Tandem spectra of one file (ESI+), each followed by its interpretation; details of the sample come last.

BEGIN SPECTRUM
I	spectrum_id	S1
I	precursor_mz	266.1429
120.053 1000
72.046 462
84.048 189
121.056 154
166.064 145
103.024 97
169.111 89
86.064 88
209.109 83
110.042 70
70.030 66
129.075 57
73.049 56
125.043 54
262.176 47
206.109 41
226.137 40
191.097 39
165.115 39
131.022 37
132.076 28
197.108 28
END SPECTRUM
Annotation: Likely magnesium adduct ion: MgC13H24NOS+. Observed at 88 s.

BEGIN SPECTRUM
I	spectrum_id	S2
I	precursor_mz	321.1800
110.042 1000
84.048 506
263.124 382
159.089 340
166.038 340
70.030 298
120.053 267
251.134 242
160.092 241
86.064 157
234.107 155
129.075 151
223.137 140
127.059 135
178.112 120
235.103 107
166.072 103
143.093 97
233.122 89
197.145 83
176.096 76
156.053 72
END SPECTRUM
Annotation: Low-mass fragments fit 166.072 C6H8N5O+, 143.093 C5H11N4O+. Observed at 130 s.

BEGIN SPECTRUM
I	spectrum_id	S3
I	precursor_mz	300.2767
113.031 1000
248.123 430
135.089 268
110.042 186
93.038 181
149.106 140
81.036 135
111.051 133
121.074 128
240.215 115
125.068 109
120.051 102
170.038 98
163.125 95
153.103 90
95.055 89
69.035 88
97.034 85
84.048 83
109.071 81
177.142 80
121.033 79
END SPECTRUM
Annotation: No confident match or formula. Observed at 254 s.

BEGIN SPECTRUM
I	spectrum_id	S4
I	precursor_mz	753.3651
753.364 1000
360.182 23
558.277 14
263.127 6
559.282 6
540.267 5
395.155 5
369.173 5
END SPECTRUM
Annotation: No confident match or formula. Observed at 376 s.

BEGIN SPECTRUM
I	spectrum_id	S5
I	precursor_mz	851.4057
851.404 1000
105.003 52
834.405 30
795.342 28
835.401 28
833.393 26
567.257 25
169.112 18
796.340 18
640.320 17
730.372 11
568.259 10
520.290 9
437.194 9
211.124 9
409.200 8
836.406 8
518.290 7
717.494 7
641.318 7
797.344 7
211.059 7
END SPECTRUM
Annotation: Neutral losses: H2O to 833.393, C4H8 to 795.342. Observed at 389 s.

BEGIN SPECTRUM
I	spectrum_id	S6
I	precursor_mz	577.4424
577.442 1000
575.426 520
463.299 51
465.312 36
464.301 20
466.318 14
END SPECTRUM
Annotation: Tentative formulas, best first: C42H57O+, score 0.29. Observed at 454 s.

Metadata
Organism listed for the study: Skin microbe isolates
Mass spectrometer: impact HD
Run details: extract: SPE HLB, 100% MeOH elution; material: culture extract of skin isolate; medium: TSB; setting: human skin isolate
Dataset: Human Skin Microbiome Isolates
